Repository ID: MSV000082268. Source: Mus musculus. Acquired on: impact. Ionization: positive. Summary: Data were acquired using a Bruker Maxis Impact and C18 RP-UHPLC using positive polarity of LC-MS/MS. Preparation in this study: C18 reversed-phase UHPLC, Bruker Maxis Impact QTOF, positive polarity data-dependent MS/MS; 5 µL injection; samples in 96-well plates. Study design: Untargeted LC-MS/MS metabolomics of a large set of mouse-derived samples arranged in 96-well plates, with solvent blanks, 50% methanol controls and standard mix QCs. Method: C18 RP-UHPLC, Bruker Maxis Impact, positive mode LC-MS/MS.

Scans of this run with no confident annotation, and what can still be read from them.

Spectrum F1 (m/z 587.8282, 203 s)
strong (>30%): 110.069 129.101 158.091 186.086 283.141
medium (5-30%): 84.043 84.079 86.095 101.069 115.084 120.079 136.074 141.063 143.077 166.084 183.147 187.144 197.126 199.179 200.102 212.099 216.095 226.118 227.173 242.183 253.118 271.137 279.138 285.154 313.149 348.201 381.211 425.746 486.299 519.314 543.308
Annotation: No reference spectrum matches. Formula: undetermined. Low-mass fragments fit 86.095 C5H12N+.

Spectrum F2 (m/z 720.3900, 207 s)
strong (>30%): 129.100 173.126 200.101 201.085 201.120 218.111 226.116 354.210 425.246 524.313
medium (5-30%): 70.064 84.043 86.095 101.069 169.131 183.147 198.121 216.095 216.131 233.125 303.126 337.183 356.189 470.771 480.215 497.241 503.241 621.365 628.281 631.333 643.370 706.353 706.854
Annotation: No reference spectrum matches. Formula: undetermined. Low-mass fragments fit 86.095 C5H12N+, 70.064 C4H8N+.

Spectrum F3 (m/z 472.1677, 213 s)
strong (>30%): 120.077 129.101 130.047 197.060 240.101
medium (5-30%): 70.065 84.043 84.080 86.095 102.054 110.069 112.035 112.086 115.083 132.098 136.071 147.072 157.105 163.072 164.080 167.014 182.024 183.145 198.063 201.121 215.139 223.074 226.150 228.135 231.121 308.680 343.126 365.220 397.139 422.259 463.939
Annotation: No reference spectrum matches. Formula: undetermined. Low-mass fragments fit 102.054 C4H8NO2+, 86.095 C5H12N+, 84.080 C5H10N+, 70.065 C4H8N+.

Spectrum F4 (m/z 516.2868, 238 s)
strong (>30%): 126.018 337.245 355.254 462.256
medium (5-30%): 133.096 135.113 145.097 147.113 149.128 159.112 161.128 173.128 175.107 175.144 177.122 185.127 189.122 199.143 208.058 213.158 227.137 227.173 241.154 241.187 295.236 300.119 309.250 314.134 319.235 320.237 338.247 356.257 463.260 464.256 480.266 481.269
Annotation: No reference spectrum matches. Formula: undetermined. Low-mass fragments fit 145.097 C6H13N2O2+, 133.096 C5H13N2O2+, 126.018 C5H4NO3+.

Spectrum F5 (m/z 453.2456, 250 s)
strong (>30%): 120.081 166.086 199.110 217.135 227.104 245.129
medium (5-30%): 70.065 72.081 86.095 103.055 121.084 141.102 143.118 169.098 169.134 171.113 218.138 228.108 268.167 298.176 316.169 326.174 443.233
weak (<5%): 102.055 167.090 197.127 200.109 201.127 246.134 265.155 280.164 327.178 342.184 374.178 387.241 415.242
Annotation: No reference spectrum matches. Formula: undetermined. Low-mass fragments fit 169.134 C9H17N2O+, 103.055 C8H7+, 72.081 C4H10N+, 70.065 C4H8N+.

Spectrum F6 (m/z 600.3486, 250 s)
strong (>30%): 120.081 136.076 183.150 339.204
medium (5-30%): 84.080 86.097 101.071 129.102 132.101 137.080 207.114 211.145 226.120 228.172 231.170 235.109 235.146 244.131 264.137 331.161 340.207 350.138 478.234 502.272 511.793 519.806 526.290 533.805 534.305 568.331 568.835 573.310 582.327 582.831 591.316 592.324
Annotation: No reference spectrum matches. Formula: undetermined. Low-mass fragments fit 101.071 C4H9N2O+, 86.097 C5H12N+, 84.080 C5H10N+.

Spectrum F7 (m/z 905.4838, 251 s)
strong (>30%): 227.104 326.173 491.254 735.376 905.482 [precursor]
medium (5-30%): 136.076 [C8H10NO+] 171.113 [C8H15N2O2+] 181.100 [C14H13+] 199.109 [C9H15N2O3+] 217.135 [C13H17N2O+] 228.107 245.129 [C14H17N2O2+] 265.156 268.166 [C13H22N3O3+] 327.177 330.205 387.240 415.243 471.224 473.245 492.255 493.261 570.296 [C34H40N3O5+] 571.295 641.336 736.379 737.380 740.403 741.406
weak (<5%): 120.081 246.132 472.235 496.282 542.307 638.329 806.409 [C41H56N7O10+ (C5H9NO lost)]
Annotation: [M+H]+ of C46H64N8O11; probably CC(NC(=O)C(N)C(C)C)C(=O)N1CCCC1C(=O)NC(Cc1ccccc1)C(=O)N1CCCC1C(=O)NC(CCC(=O)O)C(=O)NC(C(=O)NC(Cc1ccccc1)C(=O)O)C(C)C or a near isomer. Likely class: Carboxylic acids and derivatives.
Possible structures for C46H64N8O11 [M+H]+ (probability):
- CC(NC(=O)C(N)C(C)C)C(=O)N1CCCC1C(=O)NC(Cc1ccccc1)C(=O)N1CCCC1C(=O)NC(CCC(=O)O)C(=O)NC(C(=O)NC(Cc1ccccc1)C(=O)O)C(C)C: 77%
- something else: 23%

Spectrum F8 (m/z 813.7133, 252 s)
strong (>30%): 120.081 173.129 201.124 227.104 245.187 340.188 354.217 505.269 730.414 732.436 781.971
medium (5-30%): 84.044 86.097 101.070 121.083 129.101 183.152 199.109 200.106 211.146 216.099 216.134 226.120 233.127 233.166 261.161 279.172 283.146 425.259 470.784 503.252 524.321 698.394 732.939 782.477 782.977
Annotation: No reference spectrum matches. Formula: undetermined. Low-mass fragments fit 101.070 C4H9N2O+, 86.097 C5H12N+, 84.044 C4H6NO+.
